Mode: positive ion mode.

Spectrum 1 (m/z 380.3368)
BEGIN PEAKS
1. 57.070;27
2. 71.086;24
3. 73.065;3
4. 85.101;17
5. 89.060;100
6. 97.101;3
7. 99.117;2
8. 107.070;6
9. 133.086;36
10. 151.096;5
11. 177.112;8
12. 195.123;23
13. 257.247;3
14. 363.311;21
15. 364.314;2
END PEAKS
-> [M+NH4]+ of C20H42O5; probably 3,6,9,12-Tetraoxatetracosan-1-ol, CCCCCCCCCCCCOCCOCCOCCOCCO or a near isomer. RT 419 s.
Possible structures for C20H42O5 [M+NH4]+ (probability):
- 3,6,9,12-Tetraoxatetracosan-1-ol, CCCCCCCCCCCCOCCOCCOCCOCCO, p=0.80
- 2-[2-[2-[2-(5-methylundecoxy)ethoxy]ethoxy]ethoxy]ethanol, CCCCCCC(C)CCCCOCCOCCOCCOCCO, p=0.05
- other, p=0.15

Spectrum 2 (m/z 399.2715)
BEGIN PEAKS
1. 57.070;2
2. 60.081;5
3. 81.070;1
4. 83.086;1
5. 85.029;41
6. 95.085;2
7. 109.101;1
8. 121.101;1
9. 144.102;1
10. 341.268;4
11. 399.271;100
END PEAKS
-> Assigned ions: 341.268 C20H37O4+, 85.029 C4H5O2+. Ion C20H40NaO6+, likely [M+Na]+ of C20H40O6; structure open. RT 419 s.

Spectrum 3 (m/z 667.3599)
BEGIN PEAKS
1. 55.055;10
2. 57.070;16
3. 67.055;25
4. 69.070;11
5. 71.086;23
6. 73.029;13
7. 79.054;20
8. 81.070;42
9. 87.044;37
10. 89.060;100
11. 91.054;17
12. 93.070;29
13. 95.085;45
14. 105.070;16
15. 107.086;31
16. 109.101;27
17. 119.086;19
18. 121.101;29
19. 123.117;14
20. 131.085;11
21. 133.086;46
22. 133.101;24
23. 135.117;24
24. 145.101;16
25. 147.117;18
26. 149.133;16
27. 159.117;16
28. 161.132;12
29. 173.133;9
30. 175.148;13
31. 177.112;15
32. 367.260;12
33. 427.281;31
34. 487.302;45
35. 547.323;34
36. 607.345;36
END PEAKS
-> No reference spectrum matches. No formula scored well. Low-mass fragments fit 107.086 C8H11+, 95.085 C7H11+, 89.060 C4H9O2+, 87.044 C4H7O2+, 81.070 C6H9+. RT 421 s.

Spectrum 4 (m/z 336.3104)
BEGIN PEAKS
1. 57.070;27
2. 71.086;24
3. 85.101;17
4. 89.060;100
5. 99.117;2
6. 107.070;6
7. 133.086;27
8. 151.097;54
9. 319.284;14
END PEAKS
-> Main product ions: 319.284 C18H39O4+, 151.097 C6H15O4+, 107.070 C4H11O3+, 85.101 C6H13+, 71.086 C5H11+, 57.070 C4H9+. [M+NH4]+ of C18H38O4; probably Triethylene Glycol Monododecyl Ether, CCCCCCCCCCCCOCCOCCOCCO or a near isomer. RT 421 s.
Possible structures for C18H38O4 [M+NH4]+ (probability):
- Triethylene Glycol Monododecyl Ether, CCCCCCCCCCCCOCCOCCOCCO, p=0.71
- 2-[2-[2-(10-methylundecoxy)ethoxy]ethoxy]ethanol, CC(C)CCCCCCCCCOCCOCCOCCO, p=0.06
- 2-[2-[2-(3-methylundecoxy)ethoxy]ethoxy]ethanol, CCCCCCCCC(C)CCOCCOCCOCCO, p=0.05
- 2-[2-[2-(9-methylundecoxy)ethoxy]ethoxy]ethanol, CCC(C)CCCCCCCCOCCOCCOCCO, p=0.04
- 2-[2-[2-(5-methylundecoxy)ethoxy]ethoxy]ethanol, CCCCCCC(C)CCCCOCCOCCOCCO, p=0.03
- other, p=0.11

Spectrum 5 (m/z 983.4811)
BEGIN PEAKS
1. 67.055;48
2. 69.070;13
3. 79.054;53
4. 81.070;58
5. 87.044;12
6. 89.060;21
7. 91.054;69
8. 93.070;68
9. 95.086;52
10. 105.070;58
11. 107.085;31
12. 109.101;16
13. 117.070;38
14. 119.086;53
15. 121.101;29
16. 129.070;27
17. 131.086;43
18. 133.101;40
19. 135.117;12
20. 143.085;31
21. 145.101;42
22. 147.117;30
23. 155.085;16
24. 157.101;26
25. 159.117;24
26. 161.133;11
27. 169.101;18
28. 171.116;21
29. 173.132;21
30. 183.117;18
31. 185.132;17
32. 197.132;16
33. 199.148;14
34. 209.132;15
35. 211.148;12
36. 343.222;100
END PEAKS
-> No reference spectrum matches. No formula scored well. Low-mass fragments fit 119.086 C9H11+, 105.070 C8H9+, 93.070 C7H9+, 91.054 C7H7+, 81.070 C6H9+. RT 422 s.

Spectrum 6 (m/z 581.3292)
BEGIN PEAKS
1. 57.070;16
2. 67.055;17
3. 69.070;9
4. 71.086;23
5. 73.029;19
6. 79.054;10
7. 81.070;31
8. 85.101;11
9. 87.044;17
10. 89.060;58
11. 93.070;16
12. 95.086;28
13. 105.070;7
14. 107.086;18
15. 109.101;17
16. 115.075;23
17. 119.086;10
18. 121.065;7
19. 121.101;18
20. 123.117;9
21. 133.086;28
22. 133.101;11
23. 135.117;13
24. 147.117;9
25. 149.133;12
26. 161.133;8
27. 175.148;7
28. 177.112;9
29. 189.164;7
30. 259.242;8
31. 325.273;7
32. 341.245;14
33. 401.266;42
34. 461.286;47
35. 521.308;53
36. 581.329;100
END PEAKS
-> Best ion formula, uncertain: C29H50NaO10+. This ion alone may not settle the call. RT 422 s.

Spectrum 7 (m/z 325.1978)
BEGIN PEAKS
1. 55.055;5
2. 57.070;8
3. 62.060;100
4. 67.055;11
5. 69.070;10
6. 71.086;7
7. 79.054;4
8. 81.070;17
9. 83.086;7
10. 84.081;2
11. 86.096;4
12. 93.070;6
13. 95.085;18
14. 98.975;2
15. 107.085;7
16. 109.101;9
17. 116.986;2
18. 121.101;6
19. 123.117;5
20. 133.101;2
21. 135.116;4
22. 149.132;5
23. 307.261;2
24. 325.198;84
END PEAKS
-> Best ion formula, uncertain: C16H30NaO5+. This ion alone may not settle the call. RT 424 s.

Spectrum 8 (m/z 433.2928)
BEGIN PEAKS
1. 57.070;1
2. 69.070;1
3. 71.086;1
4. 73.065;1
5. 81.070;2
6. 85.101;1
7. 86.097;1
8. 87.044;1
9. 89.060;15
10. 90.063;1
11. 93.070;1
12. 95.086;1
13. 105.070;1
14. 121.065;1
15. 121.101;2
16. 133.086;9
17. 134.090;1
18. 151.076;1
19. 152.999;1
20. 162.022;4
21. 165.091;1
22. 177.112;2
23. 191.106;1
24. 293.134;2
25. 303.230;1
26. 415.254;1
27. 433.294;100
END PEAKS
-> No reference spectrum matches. No formula scored well. Low-mass fragments fit 151.076 C9H11O2+, 121.101 C9H13+, 95.086 C7H11+, 89.060 C4H9O2+, 81.070 C6H9+. RT 424 s.

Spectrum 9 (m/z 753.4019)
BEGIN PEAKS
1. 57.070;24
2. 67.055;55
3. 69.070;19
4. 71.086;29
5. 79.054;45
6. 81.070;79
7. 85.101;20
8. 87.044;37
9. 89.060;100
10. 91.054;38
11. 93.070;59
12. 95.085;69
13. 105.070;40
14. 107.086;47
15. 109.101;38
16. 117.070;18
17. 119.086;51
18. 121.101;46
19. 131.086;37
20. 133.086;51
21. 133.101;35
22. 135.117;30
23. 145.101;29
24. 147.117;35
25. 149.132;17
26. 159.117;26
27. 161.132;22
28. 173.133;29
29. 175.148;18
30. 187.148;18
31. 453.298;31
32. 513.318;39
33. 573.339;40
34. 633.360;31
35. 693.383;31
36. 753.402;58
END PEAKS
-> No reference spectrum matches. Ranked ion formulas (unconfirmed): C37H62NaO14+ 0.23. Neutral losses: C2H4O2 to 693.383, C6H12O6 to 573.339. Low-mass fragments fit 95.085 C7H11+, 93.070 C7H9+, 89.060 C4H9O2+, 81.070 C6H9+, 67.055 C5H7+. RT 425 s.

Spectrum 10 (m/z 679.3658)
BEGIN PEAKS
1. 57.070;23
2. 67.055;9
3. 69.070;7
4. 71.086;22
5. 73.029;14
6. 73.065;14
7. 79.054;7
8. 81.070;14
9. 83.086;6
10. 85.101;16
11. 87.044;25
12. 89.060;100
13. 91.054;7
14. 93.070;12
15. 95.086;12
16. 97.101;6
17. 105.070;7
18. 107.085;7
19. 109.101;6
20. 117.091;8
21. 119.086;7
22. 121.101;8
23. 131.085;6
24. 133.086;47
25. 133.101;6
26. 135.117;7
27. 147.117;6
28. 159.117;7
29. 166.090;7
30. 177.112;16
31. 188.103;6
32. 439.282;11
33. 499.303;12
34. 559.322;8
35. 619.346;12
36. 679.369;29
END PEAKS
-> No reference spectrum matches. Ranked ion formulas (unconfirmed): C31H55N2O14+ 0.20. Neutral losses: C2H4O2 to 619.346, C6H12O6 to 499.303. Low-mass fragments fit 89.060 C4H9O2+, 87.044 C4H7O2+, 85.101 C6H13+, 71.086 C5H11+, 57.070 C4H9+. RT 426 s.

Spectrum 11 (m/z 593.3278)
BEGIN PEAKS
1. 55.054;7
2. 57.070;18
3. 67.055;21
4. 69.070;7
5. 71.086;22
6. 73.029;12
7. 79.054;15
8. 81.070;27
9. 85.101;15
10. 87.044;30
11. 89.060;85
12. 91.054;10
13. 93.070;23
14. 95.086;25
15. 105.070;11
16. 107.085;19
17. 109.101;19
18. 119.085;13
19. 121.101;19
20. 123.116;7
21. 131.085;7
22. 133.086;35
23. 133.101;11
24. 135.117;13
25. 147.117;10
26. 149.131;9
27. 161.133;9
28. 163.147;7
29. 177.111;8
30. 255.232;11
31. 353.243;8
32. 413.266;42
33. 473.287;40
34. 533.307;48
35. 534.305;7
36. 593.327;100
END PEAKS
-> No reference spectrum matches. Ranked ion formulas (unconfirmed): C27H49N2O12+ 0.26. Neutral losses: C2H4O2 to 533.307, C6H12O6 to 413.266. Low-mass fragments fit 95.086 C7H11+, 93.070 C7H9+, 89.060 C4H9O2+, 87.044 C4H7O2+, 81.070 C6H9+. RT 426 s.

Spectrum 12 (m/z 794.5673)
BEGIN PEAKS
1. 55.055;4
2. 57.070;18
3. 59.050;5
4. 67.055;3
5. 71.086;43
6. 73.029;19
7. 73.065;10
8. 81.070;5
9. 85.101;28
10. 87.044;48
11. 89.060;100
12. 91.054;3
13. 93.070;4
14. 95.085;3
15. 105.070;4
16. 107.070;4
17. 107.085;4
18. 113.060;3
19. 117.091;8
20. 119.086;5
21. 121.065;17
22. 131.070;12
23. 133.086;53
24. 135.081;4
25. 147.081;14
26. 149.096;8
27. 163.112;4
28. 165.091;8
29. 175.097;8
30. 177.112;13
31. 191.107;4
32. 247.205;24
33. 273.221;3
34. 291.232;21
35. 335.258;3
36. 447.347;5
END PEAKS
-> Fragment formulas: 89.060 C4H9O2+, 87.044 C4H7O2+, 71.086 C5H11+. Best ion formula, uncertain: C41H80NO13+. RT 427 s.

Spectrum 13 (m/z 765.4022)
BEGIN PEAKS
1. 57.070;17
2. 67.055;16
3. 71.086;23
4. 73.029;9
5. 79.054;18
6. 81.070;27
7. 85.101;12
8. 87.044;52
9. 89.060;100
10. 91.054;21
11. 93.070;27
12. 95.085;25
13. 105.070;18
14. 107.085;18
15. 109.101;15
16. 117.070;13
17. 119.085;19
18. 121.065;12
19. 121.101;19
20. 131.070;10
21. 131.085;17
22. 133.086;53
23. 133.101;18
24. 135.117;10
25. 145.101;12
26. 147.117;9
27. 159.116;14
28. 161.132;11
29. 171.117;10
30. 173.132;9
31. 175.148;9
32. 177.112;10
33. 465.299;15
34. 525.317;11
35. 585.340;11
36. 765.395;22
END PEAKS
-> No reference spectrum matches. No formula scored well. Neutral losses: C6H12O6 to 585.340. Low-mass fragments fit 95.085 C7H11+, 93.070 C7H9+, 89.060 C4H9O2+, 87.044 C4H7O2+, 81.070 C6H9+. RT 427 s.

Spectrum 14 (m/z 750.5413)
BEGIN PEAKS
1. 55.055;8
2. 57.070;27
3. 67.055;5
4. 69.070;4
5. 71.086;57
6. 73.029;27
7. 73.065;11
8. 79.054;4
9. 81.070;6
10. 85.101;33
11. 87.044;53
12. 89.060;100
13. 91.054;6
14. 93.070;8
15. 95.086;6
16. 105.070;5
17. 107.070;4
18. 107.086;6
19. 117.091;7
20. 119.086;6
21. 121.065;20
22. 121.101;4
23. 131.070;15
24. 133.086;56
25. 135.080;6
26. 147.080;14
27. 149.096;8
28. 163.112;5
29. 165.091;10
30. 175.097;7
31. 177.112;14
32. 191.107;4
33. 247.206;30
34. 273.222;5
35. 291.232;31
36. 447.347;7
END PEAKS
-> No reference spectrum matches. No formula scored well. Low-mass fragments fit 89.060 C4H9O2+, 87.044 C4H7O2+, 85.101 C6H13+, 73.029 C3H5O2+, 71.086 C5H11+. RT 428 s.

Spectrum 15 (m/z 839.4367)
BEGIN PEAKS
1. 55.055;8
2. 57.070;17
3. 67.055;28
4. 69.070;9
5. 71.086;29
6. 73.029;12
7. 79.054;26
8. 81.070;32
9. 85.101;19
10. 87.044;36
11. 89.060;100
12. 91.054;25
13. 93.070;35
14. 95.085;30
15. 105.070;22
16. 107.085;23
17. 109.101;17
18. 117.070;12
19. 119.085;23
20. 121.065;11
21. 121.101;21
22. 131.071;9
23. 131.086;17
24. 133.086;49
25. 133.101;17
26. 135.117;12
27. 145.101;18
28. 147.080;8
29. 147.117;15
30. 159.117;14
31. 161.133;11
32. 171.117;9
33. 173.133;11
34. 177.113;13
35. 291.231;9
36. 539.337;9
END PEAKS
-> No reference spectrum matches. No formula scored well. Low-mass fragments fit 95.085 C7H11+, 93.070 C7H9+, 89.060 C4H9O2+, 87.044 C4H7O2+, 81.070 C6H9+. RT 428 s.

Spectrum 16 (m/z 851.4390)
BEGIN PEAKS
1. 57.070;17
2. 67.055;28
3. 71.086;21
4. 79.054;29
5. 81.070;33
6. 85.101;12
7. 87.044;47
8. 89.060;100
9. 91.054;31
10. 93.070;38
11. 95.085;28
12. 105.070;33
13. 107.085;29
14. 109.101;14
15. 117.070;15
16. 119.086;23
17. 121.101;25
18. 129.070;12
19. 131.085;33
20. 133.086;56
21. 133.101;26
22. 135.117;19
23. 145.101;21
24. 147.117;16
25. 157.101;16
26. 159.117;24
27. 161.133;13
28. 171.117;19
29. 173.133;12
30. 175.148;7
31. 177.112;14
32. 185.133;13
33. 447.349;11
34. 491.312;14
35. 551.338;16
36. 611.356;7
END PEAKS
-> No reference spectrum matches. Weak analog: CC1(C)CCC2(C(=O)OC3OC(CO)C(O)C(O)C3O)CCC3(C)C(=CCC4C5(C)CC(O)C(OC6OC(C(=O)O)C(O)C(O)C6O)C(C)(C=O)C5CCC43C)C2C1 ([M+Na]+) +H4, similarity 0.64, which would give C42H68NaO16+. No formula scored well. Low-mass fragments fit 105.070 C8H9+, 93.070 C7H9+, 89.060 C4H9O2+, 87.044 C4H7O2+, 81.070 C6H9+. RT 430 s.

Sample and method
Organism or sample type: Homo sapiens
MS platform: Q Exactive
Study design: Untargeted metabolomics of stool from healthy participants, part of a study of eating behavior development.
Extract: ethanol-water (9:1)
Clinical group: healthy
Method: C18 RP-UHPLC, Q Exactive, positive mode
Material: stool
Project: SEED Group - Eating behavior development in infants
Tags: Metabolomics
Repository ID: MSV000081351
